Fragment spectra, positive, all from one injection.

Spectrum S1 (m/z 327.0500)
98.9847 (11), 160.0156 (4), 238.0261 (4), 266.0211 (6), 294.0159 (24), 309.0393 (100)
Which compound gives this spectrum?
Ion formula probably C17H11O7+. CE 27.5.
Assigned peaks: m/z 309.0393 C17H9O6+ loss of H2O

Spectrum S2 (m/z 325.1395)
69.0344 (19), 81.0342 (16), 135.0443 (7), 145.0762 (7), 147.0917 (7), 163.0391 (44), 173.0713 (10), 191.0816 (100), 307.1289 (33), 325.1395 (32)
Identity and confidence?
[M+H]+ of C15H20N2O6, probably Quinoxalinedione + 2Methyl +, Cc1cc2[nH]c(=O)c(=O)n(CC(O)C(O)C(O)CO)c2cc1C. CE 27.5.
Assigned peaks: m/z 325.1395 C15H21N2O6+ precursor | m/z 307.1289 C15H19N2O5+ loss of H2O | m/z 191.0816 C10H11N2O2+ loss of C5H10O4 | m/z 173.0713 C10H9N2O+ loss of C5H12O5 | m/z 163.0391 C9H7O3+ loss of C6H14N2O3 | m/z 147.0917 C9H11N2+ loss of C6H10O6 | m/z 145.0762 C9H9N2+ loss of C6H12O6 | m/z 135.0443 C8H7O2+ loss of C7H14N2O4 | m/z 81.0342 C5H5O+ | m/z 69.0344 C4H5O+
Possible structures for C15H20N2O6 [M+H]+ (probability): Quinoxalinedione + 2Methyl +, Cc1cc2[nH]c(=O)c(=O)n(CC(O)C(O)C(O)CO)c2cc1C 75% | none of these 25%

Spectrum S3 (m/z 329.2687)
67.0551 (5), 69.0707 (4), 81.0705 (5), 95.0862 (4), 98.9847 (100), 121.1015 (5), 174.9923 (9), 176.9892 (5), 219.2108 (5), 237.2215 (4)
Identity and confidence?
Ion formula probably C19H37O4+. Some main peaks are unassigned, so the spectrum may be mixed. CE 27.5.

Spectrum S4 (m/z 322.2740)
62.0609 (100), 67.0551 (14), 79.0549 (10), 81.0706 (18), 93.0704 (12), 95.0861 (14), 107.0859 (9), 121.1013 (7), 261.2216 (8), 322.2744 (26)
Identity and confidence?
A weak lead: NAE 18:3, C20H35NO2, [M+H]+. CE 27.5.
Assigned peaks: m/z 322.2744 C20H36NO2+ precursor | m/z 261.2216 C18H29O+ loss of C2H7NO | m/z 121.1013 C9H13+ | m/z 107.0859 C8H11+ | m/z 95.0861 C7H11+ | m/z 93.0704 C7H9+ | m/z 81.0706 C6H9+ | m/z 79.0549 C6H7+ | m/z 67.0551 C5H7+ | m/z 62.0609 C2H8NO+

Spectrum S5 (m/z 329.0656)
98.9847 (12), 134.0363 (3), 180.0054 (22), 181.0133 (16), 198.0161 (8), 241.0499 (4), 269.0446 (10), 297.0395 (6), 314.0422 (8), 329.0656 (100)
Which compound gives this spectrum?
[M+H]+ of C17H12O7; a weak lead is 5,3'-Dihydroxy-2'-methoxy-6,7-methylenedioxyisoflavone, COc1c(O)cccc1-c1coc2cc3c(c(O)c2c1=O)OCO3 or something close to it. CE 27.5.
Assigned peaks: m/z 329.0656 C17H13O7+ precursor | m/z 314.0422 C16H10O7+• | m/z 297.0395 C16H9O6+ loss of CH4O | m/z 269.0446 C15H9O5+ loss of C2H4O2 | m/z 241.0499 C14H9O4+ loss of C3H4O3 | m/z 198.0161 C8H6O6+• | m/z 181.0133 C8H5O5+ loss of C9H8O2 | m/z 134.0363 C8H6O2+•
Possible structures for C17H12O7 [M+H]+ (probability): COc1cccc(-c2coc3cc4c(c(O)c3c2=O)OCO4)c1O (in silico) 7% | COc1cccc(-c2c(O)oc3cc4c(c(O)c3c2=O)OCO4)c1 6% | COc1cc(-c2coc3cc4c(c(O)c3c2=O)OCO4)ccc1O 6% | 5,3'-Dihydroxy-2'-methoxy-6,7-methylenedioxyisoflavone, COc1c(O)cccc1-c1coc2cc3c(c(O)c2c1=O)OCO3 5% | none of these 76%

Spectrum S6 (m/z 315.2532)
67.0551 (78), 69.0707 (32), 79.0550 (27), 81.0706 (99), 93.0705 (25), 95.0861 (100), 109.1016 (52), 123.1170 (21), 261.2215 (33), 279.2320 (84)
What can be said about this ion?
A weak lead: FA 18:1;O2, C18H34O4, [M+H]+. CE 27.5.
Assigned peaks: m/z 279.2320 C18H31O2+ loss of 2 H2O | m/z 261.2215 C18H29O+ loss of 3 H2O | m/z 123.1170 C9H15+ loss of C9H20O4 | m/z 109.1016 C8H13+ | m/z 95.0861 C7H11+ | m/z 93.0705 C7H9+ | m/z 81.0706 C6H9+ | m/z 79.0550 C6H7+ | m/z 69.0707 C5H9+ | m/z 67.0551 C5H7+

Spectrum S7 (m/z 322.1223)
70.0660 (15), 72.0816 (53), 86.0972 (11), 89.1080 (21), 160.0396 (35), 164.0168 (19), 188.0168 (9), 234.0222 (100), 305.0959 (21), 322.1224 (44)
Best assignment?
Precursor loses NH3 to 305.0959. Small ions: 89.1080 C4H13N2+. Formula: undetermined. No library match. CE 27.5.

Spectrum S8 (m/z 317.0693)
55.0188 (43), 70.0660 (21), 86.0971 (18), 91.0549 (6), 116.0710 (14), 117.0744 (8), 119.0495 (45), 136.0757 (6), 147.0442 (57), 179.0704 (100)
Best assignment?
Small ions: 136.0757 C8H10NO+, 116.0710 C5H10NO2+, 91.0549 C7H7+, 86.0971 C5H12N+. Often a marker: 86.0971 (leucine or isoleucine immonium); isomers are possible. Tentative formulas, best first: C16H14ClN2O3+ 0.17. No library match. CE 27.5.

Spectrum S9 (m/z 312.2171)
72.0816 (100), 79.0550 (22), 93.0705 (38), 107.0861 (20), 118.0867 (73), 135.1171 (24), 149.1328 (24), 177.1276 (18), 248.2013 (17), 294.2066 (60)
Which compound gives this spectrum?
C17H30NO4+; most likely C17H29NO4 as [M+H]+. No structure assigned. Class: Carboxylic acids and derivatives. CE 27.5.
Assigned peaks: m/z 294.2066 C17H28NO3+ loss of H2O | m/z 248.2013 C16H26NO+ loss of CH2O2 + H2O | m/z 177.1276 C12H17O+ loss of C5H13NO3 | m/z 149.1328 C11H17+ loss of C6H13NO4 | m/z 135.1171 C10H15+ loss of C7H15NO4 | m/z 118.0867 C5H12NO2+ loss of C12H18O2 | m/z 107.0861 C8H11+ | m/z 93.0705 C7H9+ | m/z 79.0550 C6H7+ | m/z 72.0816 C4H10N+
Possible structures for C17H29NO4 [M+H]+ (probability): CCC=CCC1C(O)CCC1CC(=O)NC(C(=O)O)C(C)C (in silico) 17% | none of these 83%

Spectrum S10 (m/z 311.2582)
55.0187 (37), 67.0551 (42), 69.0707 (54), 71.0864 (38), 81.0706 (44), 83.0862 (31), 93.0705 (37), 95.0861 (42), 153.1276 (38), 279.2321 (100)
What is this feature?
Probably FA 18:2;O methyl ester, C19H34O3, as [M+H]+. CE 27.5.
Assigned peaks: m/z 279.2321 C18H31O2+ loss of CH4O | m/z 153.1276 C10H17O+ loss of C9H18O2 | m/z 95.0861 C7H11+ | m/z 93.0705 C7H9+ | m/z 83.0862 C6H11+ | m/z 81.0706 C6H9+ | m/z 71.0864 C5H11+ | m/z 69.0707 C5H9+ | m/z 67.0551 C5H7+ | m/z 55.0187 C3H3O+

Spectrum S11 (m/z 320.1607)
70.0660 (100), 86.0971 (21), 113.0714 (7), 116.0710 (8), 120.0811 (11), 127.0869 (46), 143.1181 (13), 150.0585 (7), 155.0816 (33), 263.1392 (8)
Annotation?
[M+H]+ of C16H21N3O4; a weak lead is Gly-Phe-Pro, NCC(=O)NC(Cc1ccccc1)C(=O)N1CCCC1C(=O)O or something close to it. CE 27.5.
Assigned peaks: m/z 263.1392 C14H19N2O3+ loss of C2H3NO | m/z 155.0816 C7H11N2O2+ loss of C9H11NO2 | m/z 143.1181 C7H15N2O+ loss of C9H7NO3 | m/z 127.0869 C6H11N2O+ loss of C10H11NO3 | m/z 120.0811 C8H10N+ | m/z 116.0710 C5H10NO2+ | m/z 113.0714 C5H9N2O+ | m/z 86.0971 C5H12N+ | m/z 70.0660 C4H8N+
Possible structures for C16H21N3O4 [M+H]+ (probability): Gly-Phe-Pro, NCC(=O)NC(Cc1ccccc1)C(=O)N1CCCC1C(=O)O 34% | Gly-Pro-Phe, NCC(=O)N1CCCC1C(=O)NC(Cc1ccccc1)C(=O)O 15% | none of these 51%

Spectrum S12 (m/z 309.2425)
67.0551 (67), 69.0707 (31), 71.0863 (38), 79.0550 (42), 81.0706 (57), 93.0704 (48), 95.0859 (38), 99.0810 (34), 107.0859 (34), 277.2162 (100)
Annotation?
A weak lead: FA 18:3;O methyl ester, C19H32O3, [M+H]+. CE 27.5.
Assigned peaks: m/z 277.2162 C18H29O2+ loss of CH4O | m/z 107.0859 C8H11+ | m/z 99.0810 C6H11O+ | m/z 95.0859 C7H11+ | m/z 93.0704 C7H9+ | m/z 81.0706 C6H9+ | m/z 79.0550 C6H7+ | m/z 71.0863 C5H11+ | m/z 69.0707 C5H9+ | m/z 67.0551 C5H7+

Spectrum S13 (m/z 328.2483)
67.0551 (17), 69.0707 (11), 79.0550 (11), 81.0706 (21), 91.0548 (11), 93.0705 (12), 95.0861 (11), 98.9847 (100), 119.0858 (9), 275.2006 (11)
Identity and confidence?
C18H34NO4+; most likely C18H30O4 as [M+NH4]+. No structure assigned. CE 27.5.
Assigned peaks: m/z 275.2006 C18H27O2+ loss of 2 H2O + NH3 | m/z 119.0858 C9H11+ | m/z 95.0861 C7H11+ | m/z 93.0705 C7H9+ | m/z 91.0548 C7H7+ | m/z 81.0706 C6H9+ | m/z 79.0550 C6H7+ | m/z 69.0707 C5H9+ | m/z 67.0551 C5H7+

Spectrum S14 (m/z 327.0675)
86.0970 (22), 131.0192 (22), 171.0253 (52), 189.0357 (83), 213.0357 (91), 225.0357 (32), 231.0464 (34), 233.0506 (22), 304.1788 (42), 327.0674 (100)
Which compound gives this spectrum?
Small ions: 86.0970 C5H12N+. Often a marker: 86.0970 (leucine or isoleucine immonium); isomers are possible. Tentative formulas, best first: C9H15N2O11+ 0.31. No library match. CE 27.5.

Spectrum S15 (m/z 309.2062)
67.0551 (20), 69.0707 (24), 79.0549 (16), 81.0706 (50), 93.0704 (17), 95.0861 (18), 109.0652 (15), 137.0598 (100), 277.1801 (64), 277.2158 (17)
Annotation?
C18H29O4+; most likely C18H28O4 as [M+H]+. No structure assigned. CE 27.5.
Assigned peaks: m/z 277.1801 C17H25O3+ loss of CH4O | m/z 137.0598 C8H9O2+ loss of C10H20O2 | m/z 109.0652 C7H9O+ | m/z 95.0861 C7H11+ | m/z 93.0704 C7H9+ | m/z 81.0706 C6H9+ | m/z 79.0549 C6H7+ | m/z 69.0707 C5H9+ | m/z 67.0551 C5H7+

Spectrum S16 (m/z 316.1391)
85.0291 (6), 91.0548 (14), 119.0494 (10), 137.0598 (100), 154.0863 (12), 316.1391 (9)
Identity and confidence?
[M+H]+ of C14H21NO7; a weak lead is NCCc1ccc(O)c(OC2OC(CO)C(O)C(O)C2O)c1 or something close to it. Class: Organooxygen compounds. CE 27.5.
Assigned peaks: m/z 316.1391 C14H22NO7+ precursor | m/z 154.0863 C8H12NO2+ loss of C6H10O5 | m/z 137.0598 C8H9O2+ loss of C6H13NO5 | m/z 119.0494 C8H7O+ loss of C6H15NO6 | m/z 91.0548 C7H7+ | m/z 85.0291 C4H5O2+
Possible structures for C14H21NO7 [M+H]+ (probability): NCCc1ccc(O)c(OC2OC(CO)C(O)C(O)C2O)c1 34% | none of these 66%

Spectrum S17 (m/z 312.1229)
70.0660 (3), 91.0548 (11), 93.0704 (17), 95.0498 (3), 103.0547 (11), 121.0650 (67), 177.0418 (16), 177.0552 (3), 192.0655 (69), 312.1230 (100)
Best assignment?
Tentative formulas, best first: C18H18NO4+ 0.84. If C18H18NO4+: fragments: 192.0655 C10H10NO3+, 177.0552 C10H9O3+, 121.0650 C8H9O+, 103.0547 C8H7+, 95.0498 C6H7O+, 93.0704 C7H9+, 91.0548 C7H7+. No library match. CE 27.5.

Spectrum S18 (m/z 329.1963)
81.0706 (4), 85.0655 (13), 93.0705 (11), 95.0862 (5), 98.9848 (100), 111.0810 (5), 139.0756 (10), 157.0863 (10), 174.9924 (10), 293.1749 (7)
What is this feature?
C17H29O6+; most likely C17H28O6 as [M+H]+. No structure assigned. Some main peaks are unassigned, so the spectrum may be mixed. CE 27.5.

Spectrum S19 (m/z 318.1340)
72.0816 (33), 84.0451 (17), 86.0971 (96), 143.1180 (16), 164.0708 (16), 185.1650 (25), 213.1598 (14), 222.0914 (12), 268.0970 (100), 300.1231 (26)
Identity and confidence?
Ion formula probably C17H20NO5+. CE 27.5.
Assigned peaks: m/z 300.1231 C17H18NO4+ loss of H2O | m/z 268.0970 C16H14NO3+ loss of CH6O2 | m/z 222.0914 C15H12NO+ loss of C2H8O4 | m/z 164.0708 C9H10NO2+ loss of C8H10O3 | m/z 86.0971 C5H12N+ | m/z 84.0451 C4H6NO+ | m/z 72.0816 C4H10N+
Possible structures for C17H19NO5 [M+H]+ (probability): Ungiminorine, COC1C(O)C2=CCN3Cc4cc5c(cc4C(C1O)C23)OCO5 14% | none of these 86%

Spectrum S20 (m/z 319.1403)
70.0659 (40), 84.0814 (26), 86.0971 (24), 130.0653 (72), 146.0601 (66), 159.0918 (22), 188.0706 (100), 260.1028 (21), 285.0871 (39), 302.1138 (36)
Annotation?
Likely Asn-Trp, NC(=O)CC(N)C(=O)NC(Cc1c[nH]c2ccccc12)C(=O)O or a close isomer (C15H18N4O4, [M+H]+). Class: Carboxylic acids and derivatives. CE 27.5.
Assigned peaks: m/z 302.1138 C15H16N3O4+ loss of NH3 | m/z 260.1028 C13H14N3O3+ loss of C2H5NO | m/z 188.0706 C11H10NO2+ loss of C4H9N3O2 | m/z 159.0918 C10H11N2+ loss of C5H8N2O4 | m/z 146.0601 C9H8NO+ loss of C6H11N3O3 | m/z 130.0653 C9H8N+ loss of C6H11N3O4 | m/z 86.0971 C5H12N+ | m/z 84.0814 C5H10N+ | m/z 70.0659 C4H8N+
Possible structures for C15H18N4O4 [M+H]+ (probability): Asn-Trp, NC(=O)CC(N)C(=O)NC(Cc1c[nH]c2ccccc12)C(=O)O 73% | none of these 27%

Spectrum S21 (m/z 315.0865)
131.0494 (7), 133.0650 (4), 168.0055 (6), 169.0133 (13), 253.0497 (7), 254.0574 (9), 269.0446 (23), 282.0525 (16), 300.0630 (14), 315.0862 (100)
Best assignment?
[M+H]+ of C17H14O6; best candidate, uncertain: 5,7-dihydroxy-2',6-dimethoxyisoflavone, COc1ccccc1-c1coc2cc(O)c(OC)c(O)c2c1=O. CE 27.5.
Assigned peaks: m/z 315.0862 C17H15O6+ precursor | m/z 300.0630 C16H12O6+• | m/z 282.0525 C16H10O5+• | m/z 269.0446 C15H9O5+ loss of C2H6O | m/z 254.0574 C15H10O4+• | m/z 253.0497 C15H9O4+ loss of C2H6O2 | m/z 169.0133 C7H5O5+ loss of C10H10O | m/z 168.0055 C7H4O5+• | m/z 133.0650 C9H9O+ loss of C8H6O5 | m/z 131.0494 C9H7O+ loss of C8H8O5
Possible structures for C17H14O6 [M+H]+ (probability): 5,7-dihydroxy-2',6-dimethoxyisoflavone, COc1ccccc1-c1coc2cc(O)c(OC)c(O)c2c1=O 67% | none of these 33%

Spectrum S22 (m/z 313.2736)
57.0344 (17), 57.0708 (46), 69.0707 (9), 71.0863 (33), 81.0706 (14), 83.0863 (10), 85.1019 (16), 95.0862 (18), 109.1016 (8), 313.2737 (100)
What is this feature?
Probably MG 16:0, C19H38O4, as [M+H-H2O]+. CE 27.5.
Assigned peaks: m/z 313.2737 C19H37O3+ precursor | m/z 109.1016 C8H13+ | m/z 95.0862 C7H11+ | m/z 85.1019 C6H13+ | m/z 83.0863 C6H11+ | m/z 81.0706 C6H9+ | m/z 71.0863 C5H11+ | m/z 69.0707 C5H9+ | m/z 57.0708 C4H9+ | m/z 57.0344 C3H5O+

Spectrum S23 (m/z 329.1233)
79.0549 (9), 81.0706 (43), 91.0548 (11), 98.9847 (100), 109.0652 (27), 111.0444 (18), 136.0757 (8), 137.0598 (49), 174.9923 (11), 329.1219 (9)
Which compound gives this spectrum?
Ion formula probably C15H21O8+. CE 27.5.
Assigned peaks: m/z 329.1219 C15H21O8+ precursor | m/z 137.0598 C8H9O2+ loss of C7H12O6 | m/z 111.0444 C6H7O2+ | m/z 109.0652 C7H9O+ | m/z 91.0548 C7H7+ | m/z 81.0706 C6H9+ | m/z 79.0549 C6H7+

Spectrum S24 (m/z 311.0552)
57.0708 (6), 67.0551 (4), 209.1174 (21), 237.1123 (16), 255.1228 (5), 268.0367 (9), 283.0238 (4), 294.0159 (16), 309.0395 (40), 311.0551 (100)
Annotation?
Ion formula probably C17H11O6+. CE 27.5.

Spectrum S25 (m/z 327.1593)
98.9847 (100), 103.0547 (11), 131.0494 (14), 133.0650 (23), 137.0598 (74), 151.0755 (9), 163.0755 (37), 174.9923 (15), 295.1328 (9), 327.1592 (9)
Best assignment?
The ion is C20H23O4+. CE 27.5.
Assigned peaks: m/z 327.1592 C20H23O4+ precursor | m/z 295.1328 C19H19O3+ loss of CH4O | m/z 163.0755 C10H11O2+ loss of C10H12O2 | m/z 151.0755 C9H11O2+ loss of C11H12O2 | m/z 137.0598 C8H9O2+ loss of C12H14O2 | m/z 133.0650 C9H9O+ loss of C11H14O3 | m/z 131.0494 C9H7O+ loss of C11H16O3 | m/z 103.0547 C8H7+
Possible structures (probability): Secoisolariciresinol, COc1cc(CC(CO)C(CO)Cc2ccc(O)c(OC)c2)ccc1O as [M+H-2H2O]+ 30% | CC=Cc1cc(OC)c2c(c1)C(C)C(c1ccc(O)c(OC)c1)O2 as [M+H]+ 5% | none of these 65%

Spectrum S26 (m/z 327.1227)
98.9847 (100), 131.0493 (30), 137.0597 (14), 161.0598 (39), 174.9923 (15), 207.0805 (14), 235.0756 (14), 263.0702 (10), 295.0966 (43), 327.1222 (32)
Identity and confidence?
The ion is C19H19O5+. CE 27.5.
Assigned peaks: m/z 327.1222 C19H19O5+ precursor | m/z 295.0966 C18H15O4+ loss of CH4O | m/z 263.0702 C17H11O3+ loss of C2H8O2 | m/z 235.0756 C16H11O2+ loss of C3H8O3 | m/z 207.0805 C15H11O+ loss of C4H8O4 | m/z 161.0598 C10H9O2+ loss of C9H10O3 | m/z 137.0597 C8H9O2+ loss of C11H10O3 | m/z 131.0493 C9H7O+ loss of C10H12O4

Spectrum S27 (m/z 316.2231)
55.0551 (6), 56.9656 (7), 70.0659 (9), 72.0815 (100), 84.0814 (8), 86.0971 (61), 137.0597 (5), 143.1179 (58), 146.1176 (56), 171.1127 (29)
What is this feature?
Small ions: 171.1127 C8H15N2O2+, 146.1176 C7H16NO2+, 143.1179 C7H15N2O+, 86.0971 C5H12N+, 84.0814 C5H10N+. Often a marker: 86.0971 (leucine or isoleucine immonium); isomers are possible. Formula: undetermined. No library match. CE 27.5.

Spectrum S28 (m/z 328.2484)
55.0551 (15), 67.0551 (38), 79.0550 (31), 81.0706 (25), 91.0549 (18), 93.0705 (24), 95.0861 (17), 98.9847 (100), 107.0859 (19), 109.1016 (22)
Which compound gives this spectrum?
C18H34NO4+; most likely C18H30O4 as [M+NH4]+. No structure assigned. CE 27.5.
Assigned peaks: m/z 109.1016 C8H13+ | m/z 107.0859 C8H11+ | m/z 95.0861 C7H11+ | m/z 93.0705 C7H9+ | m/z 91.0549 C7H7+ | m/z 81.0706 C6H9+ | m/z 79.0550 C6H7+ | m/z 67.0551 C5H7+ | m/z 55.0551 C4H7+

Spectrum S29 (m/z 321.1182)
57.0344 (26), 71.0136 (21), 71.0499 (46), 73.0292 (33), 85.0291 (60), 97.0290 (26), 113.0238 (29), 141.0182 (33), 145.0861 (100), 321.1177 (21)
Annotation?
Precursor loses C6H8O6 to 145.0861. Small ions: 145.0861 C7H13O3+, 113.0238 C5H5O3+, 97.0290 C5H5O2+, 85.0291 C4H5O2+. Formula: undetermined. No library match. CE 27.5.

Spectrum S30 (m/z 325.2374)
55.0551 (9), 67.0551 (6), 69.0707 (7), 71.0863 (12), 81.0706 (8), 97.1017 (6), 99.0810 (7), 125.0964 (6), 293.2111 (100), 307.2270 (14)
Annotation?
A weak lead: FA 18:3;O2 methyl ester, C19H32O4, [M+H]+. CE 27.5.
Assigned peaks: m/z 307.2270 C19H31O3+ loss of H2O | m/z 293.2111 C18H29O3+ loss of CH4O | m/z 125.0964 C8H13O+ | m/z 99.0810 C6H11O+ | m/z 97.1017 C7H13+ | m/z 81.0706 C6H9+ | m/z 71.0863 C5H11+ | m/z 69.0707 C5H9+ | m/z 67.0551 C5H7+ | m/z 55.0551 C4H7+

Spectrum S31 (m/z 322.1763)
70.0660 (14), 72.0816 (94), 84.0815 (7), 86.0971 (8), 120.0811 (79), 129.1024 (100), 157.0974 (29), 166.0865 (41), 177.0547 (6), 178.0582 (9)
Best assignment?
[M+H]+ of C16H23N3O4; a weak lead is Val-Gly-Phe, CC(C)C(N)C(=O)NCC(=O)NC(Cc1ccccc1)C(=O)O or something close to it. Class: Polypeptides. CE 27.5.
Assigned peaks: m/z 177.0547 C10H9O3+ loss of C6H15N3O | m/z 166.0865 C9H12NO2+ loss of C7H12N2O2 | m/z 157.0974 C7H13N2O2+ loss of C9H11NO2 | m/z 129.1024 C6H13N2O+ loss of C10H11NO3 | m/z 120.0811 C8H10N+ | m/z 86.0971 C5H12N+ | m/z 84.0815 C5H10N+ | m/z 72.0816 C4H10N+ | m/z 70.0660 C4H8N+
Possible structures for C16H23N3O4 [M+H]+ (probability): Val-Gly-Phe, CC(C)C(N)C(=O)NCC(=O)NC(Cc1ccccc1)C(=O)O 67% | none of these 33%

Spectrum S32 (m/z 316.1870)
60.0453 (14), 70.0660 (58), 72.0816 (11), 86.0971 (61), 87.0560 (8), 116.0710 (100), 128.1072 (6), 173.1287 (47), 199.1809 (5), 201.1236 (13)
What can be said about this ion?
[M+H]+ of C14H25N3O5; a weak lead is Ser-Leu-Pro, CC(C)CC(NC(=O)C(N)CO)C(=O)N1CCCC1C(=O)O or something close to it. Class: Carboxylic acids and derivatives. CE 27.5.
Assigned peaks: m/z 201.1236 C9H17N2O3+ loss of C5H9NO2 | m/z 199.1809 C11H23N2O+ loss of C3H3NO4 | m/z 173.1287 C8H17N2O2+ loss of C6H9NO3 | m/z 128.1072 C7H14NO+ loss of C7H12N2O4 | m/z 116.0710 C5H10NO2+ | m/z 87.0560 C3H7N2O+ | m/z 86.0971 C5H12N+ | m/z 72.0816 C4H10N+ | m/z 70.0660 C4H8N+ | m/z 60.0453 C2H6NO+
Possible structures for C14H25N3O5 [M+H]+ (probability): Ser-Ile-Pro, CCC(C)C(NC(=O)C(N)CO)C(=O)N1CCCC1C(=O)O 17% | Ser-Leu-Pro, CC(C)CC(NC(=O)C(N)CO)C(=O)N1CCCC1C(=O)O 5% | Ile-Ser-Pro, CCC(C)C(N)C(=O)NC(CO)C(=O)N1CCCC1C(=O)O 5% | none of these 73%

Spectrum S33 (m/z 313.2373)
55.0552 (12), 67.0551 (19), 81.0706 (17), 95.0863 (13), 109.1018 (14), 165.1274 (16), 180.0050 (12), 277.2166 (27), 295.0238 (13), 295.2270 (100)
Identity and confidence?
C18H33O4+; most likely C18H32O4 as [M+H]+. No structure assigned. CE 27.5.
Assigned peaks: m/z 295.2270 C18H31O3+ loss of H2O | m/z 277.2166 C18H29O2+ loss of 2 H2O | m/z 165.1274 C11H17O+ loss of C7H16O3 | m/z 109.1018 C8H13+ | m/z 95.0863 C7H11+ | m/z 81.0706 C6H9+ | m/z 67.0551 C5H7+ | m/z 55.0552 C4H7+

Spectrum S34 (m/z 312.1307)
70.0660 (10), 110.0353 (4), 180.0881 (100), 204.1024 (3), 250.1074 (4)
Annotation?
Likely N2,N2-Dimethylguanosine, CN(C)c1nc2c(ncn2C2OC(CO)C(O)C2O)c(=O)[nH]1 or a close isomer (C12H17N5O5, [M+H]+). Class: Purine nucleosides. CE 27.5.
Assigned peaks: m/z 180.0881 C7H10N5O+ loss of C5H8O4 | m/z 110.0353 C4H4N3O+ | m/z 70.0660 C4H8N+
Possible structures for C12H17N5O5 [M+H]+ (probability): N2,N2-Dimethylguanosine, CN(C)c1nc2c(ncn2C2OC(CO)C(O)C2O)c(=O)[nH]1 38% | none of these 62%

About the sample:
Organism listed for the study: Bassia scoparia
Instrument: Q Exactive
Project: Reference metabolome of Bassia scoparia, several tissues, redundant spectra removed
